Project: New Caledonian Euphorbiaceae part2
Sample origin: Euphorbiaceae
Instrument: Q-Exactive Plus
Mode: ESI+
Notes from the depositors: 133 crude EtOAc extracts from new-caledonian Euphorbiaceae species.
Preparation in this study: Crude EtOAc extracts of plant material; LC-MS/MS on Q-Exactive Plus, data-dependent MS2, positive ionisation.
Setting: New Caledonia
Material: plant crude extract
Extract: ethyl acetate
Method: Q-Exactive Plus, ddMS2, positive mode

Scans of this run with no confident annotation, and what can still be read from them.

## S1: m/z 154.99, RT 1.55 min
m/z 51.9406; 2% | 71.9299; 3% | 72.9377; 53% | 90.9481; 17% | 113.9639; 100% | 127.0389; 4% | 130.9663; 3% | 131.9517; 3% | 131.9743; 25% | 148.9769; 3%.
Reads as inorganic or metal-containing ion.

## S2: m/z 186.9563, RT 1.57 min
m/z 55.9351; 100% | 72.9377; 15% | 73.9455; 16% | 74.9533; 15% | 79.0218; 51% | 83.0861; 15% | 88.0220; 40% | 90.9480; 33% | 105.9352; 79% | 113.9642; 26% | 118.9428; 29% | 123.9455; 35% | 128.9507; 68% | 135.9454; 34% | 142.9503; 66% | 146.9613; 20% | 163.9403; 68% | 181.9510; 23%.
Reads as inorganic or metal-containing ion.

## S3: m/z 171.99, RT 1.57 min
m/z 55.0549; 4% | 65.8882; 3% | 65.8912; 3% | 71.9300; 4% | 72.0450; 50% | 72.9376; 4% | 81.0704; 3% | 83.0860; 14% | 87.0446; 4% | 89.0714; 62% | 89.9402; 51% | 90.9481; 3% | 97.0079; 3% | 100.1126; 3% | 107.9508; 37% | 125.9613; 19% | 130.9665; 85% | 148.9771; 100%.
Reads as inorganic or metal-containing ion.

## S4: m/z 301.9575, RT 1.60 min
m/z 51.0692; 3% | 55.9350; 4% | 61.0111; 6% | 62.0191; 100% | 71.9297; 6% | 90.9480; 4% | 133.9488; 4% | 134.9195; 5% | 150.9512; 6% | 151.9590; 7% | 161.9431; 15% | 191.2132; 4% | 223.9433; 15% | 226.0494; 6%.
Reads as inorganic or metal-containing ion.

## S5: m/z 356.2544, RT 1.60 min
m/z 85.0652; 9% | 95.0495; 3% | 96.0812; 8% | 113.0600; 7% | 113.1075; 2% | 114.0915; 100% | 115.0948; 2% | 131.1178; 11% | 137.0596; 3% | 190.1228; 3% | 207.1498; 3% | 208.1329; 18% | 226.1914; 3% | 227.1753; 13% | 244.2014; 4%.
Small ions: 131.1178 C6H15N2O+, 114.0915 C6H12NO+, 113.0600 C6H9O2+, 96.0812 C6H10N+, 85.0652 C5H9O+. No formula scored well. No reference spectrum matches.

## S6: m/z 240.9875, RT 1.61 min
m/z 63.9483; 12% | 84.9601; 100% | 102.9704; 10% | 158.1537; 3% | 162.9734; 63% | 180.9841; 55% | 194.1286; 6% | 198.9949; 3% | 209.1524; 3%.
Reads as inorganic or metal-containing ion.

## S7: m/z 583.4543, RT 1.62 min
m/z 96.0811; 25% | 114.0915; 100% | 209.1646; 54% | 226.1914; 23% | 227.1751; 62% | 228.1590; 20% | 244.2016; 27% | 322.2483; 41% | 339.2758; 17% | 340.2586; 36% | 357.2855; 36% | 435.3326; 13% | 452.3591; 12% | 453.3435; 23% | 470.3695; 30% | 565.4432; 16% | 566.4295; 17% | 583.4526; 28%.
Small ions: 114.0915 C6H12NO+, 96.0811 C6H10N+. No formula scored well. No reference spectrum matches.

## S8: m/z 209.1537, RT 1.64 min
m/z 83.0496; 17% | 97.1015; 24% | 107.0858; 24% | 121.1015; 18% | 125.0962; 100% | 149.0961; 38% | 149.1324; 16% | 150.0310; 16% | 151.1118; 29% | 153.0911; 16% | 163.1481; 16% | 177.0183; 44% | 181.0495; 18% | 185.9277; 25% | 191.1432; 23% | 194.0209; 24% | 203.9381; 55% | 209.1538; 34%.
Small ions: 163.1481 C12H19+, 151.1118 C10H15O+, 149.1324 C11H17+, 149.0961 C10H13O+, 125.0962 C8H13O+, 121.1015 C9H13+, 107.0858 C8H11+, 97.1015 C7H13+, 83.0496 C5H7O+. No formula scored well. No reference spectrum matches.

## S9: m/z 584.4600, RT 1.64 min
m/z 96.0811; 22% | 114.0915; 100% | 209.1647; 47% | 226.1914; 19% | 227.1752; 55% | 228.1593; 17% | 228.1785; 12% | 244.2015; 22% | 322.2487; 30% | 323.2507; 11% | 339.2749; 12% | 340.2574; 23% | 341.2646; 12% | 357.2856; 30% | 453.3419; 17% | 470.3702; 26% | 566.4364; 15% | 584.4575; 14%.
Ion formula probably C30H59N6O5+. The selected precursor is its M+1 isotope peak.

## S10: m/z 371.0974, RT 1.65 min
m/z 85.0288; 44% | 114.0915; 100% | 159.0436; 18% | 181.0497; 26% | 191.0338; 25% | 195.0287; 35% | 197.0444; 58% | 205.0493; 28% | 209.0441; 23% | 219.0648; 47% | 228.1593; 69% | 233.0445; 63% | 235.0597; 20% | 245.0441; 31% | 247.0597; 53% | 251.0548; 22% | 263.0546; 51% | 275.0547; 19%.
Small ions: 114.0915 C6H12NO+, 85.0288 C4H5O2+. No formula scored well. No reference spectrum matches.

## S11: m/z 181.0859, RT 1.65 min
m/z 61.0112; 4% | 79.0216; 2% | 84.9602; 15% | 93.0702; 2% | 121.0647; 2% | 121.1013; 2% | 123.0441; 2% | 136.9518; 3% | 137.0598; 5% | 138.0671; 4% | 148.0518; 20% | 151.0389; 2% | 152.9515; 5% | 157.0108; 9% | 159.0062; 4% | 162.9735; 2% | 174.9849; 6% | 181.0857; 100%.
Small ions: 123.0441 C7H7O2+, 121.1013 C9H13+, 121.0647 C8H9O+, 93.0702 C7H9+. No formula scored well. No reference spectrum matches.

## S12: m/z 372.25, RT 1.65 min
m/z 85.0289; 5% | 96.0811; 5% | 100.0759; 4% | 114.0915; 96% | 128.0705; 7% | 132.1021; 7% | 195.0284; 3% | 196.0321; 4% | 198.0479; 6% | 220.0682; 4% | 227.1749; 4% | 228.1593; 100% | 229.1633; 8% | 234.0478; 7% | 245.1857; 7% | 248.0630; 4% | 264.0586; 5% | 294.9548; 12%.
Small ions: 132.1021 C6H14NO2+, 128.0705 C6H10NO2+, 114.0915 C6H12NO+. No formula scored well. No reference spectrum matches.

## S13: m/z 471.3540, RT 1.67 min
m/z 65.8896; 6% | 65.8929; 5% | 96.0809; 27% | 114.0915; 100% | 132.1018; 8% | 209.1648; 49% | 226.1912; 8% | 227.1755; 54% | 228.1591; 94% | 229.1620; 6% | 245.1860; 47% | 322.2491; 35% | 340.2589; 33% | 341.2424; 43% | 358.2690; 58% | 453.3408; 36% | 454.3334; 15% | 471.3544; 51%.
Small ions: 132.1018 C6H14NO2+, 114.0915 C6H12NO+, 96.0809 C6H10N+. No formula scored well. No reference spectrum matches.

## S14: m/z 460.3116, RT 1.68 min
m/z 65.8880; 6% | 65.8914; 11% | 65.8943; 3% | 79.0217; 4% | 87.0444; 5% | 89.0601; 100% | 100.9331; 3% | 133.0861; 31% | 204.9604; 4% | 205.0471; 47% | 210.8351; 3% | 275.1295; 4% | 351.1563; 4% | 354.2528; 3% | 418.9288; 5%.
Small ions: 133.0861 C6H13O3+, 89.0601 C4H9O2+. Often a marker: 133.0861 (polyethylene glycol unit), 89.0601 (polyethylene glycol unit); isomers are possible. No formula scored well. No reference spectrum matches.

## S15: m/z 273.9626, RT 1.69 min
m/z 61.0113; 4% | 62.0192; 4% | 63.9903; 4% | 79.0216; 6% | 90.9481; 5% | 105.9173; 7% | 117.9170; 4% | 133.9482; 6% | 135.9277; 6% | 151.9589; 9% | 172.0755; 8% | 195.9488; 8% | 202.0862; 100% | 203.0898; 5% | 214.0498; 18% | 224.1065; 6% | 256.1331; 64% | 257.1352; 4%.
Reads as inorganic or metal-containing ion. A better scan would help confirm this.

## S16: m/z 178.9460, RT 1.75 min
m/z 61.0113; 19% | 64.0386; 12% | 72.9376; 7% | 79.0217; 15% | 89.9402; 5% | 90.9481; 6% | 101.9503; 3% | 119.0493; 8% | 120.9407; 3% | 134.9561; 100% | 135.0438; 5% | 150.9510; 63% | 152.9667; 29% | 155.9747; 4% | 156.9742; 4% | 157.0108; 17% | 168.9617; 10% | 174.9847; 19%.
Reads as inorganic or metal-containing ion.

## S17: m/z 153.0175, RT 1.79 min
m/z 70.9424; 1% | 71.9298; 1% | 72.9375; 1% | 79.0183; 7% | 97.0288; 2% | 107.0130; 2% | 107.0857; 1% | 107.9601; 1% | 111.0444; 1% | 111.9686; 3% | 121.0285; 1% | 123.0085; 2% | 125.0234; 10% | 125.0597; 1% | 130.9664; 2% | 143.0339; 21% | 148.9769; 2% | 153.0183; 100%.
Small ions: 125.0234 C6H5O3+, 97.0288 C5H5O2+, 79.0183 C5H3O+. No formula scored well. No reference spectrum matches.

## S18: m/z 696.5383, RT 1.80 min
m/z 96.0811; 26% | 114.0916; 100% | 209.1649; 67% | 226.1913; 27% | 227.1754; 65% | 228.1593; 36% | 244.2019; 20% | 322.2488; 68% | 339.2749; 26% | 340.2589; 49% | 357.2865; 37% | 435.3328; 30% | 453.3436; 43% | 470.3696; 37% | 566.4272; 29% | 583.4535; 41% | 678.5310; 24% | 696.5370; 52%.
Small ions: 114.0916 C6H12NO+, 96.0811 C6H10N+. No formula scored well. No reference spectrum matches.

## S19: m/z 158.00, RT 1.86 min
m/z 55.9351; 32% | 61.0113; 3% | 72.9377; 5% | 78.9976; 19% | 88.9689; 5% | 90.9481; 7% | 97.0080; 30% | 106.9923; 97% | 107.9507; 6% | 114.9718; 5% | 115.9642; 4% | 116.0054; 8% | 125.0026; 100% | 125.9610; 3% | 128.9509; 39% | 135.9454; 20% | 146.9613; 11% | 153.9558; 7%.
Reads as inorganic or metal-containing ion.

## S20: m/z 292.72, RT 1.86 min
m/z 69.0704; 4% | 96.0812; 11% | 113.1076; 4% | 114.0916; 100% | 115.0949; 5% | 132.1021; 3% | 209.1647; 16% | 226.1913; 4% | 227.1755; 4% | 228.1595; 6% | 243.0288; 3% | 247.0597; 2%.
No formula scored well. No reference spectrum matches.

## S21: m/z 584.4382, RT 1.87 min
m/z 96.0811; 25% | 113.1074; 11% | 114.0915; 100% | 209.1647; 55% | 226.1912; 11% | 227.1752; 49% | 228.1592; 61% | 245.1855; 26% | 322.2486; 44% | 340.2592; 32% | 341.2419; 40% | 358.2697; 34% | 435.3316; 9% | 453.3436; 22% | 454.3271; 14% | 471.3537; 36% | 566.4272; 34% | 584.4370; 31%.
Small ions: 114.0915 C6H12NO+, 113.1074 C6H13N2+, 96.0811 C6H10N+. No formula scored well. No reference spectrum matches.

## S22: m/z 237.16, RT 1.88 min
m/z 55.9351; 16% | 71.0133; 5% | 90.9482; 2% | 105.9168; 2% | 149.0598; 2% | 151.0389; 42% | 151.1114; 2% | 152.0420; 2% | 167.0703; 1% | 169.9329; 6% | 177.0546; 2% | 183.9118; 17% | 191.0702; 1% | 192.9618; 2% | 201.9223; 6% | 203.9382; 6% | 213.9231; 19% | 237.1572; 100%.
Reads as inorganic or metal-containing ion. A better scan would help confirm this.

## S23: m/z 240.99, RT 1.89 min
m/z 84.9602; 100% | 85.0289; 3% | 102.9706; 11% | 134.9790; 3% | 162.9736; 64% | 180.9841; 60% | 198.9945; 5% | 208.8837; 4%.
Reads as inorganic or metal-containing ion.

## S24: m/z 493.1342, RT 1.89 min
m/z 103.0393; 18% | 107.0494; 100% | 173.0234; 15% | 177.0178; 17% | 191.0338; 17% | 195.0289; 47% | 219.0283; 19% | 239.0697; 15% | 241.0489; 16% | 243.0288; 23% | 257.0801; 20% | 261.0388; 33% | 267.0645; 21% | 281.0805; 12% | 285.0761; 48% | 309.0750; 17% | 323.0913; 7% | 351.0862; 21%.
Small ions: 107.0494 C7H7O+, 103.0393 C4H7O3+. No formula scored well. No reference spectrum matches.

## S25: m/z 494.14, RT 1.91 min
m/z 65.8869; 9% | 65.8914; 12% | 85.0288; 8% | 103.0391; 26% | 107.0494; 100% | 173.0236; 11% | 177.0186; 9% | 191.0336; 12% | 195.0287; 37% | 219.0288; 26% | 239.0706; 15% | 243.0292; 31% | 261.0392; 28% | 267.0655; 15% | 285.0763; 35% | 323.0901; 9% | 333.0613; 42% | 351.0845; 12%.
Small ions: 107.0494 C7H7O+, 103.0391 C4H7O3+, 85.0288 C4H5O2+. No formula scored well. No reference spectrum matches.
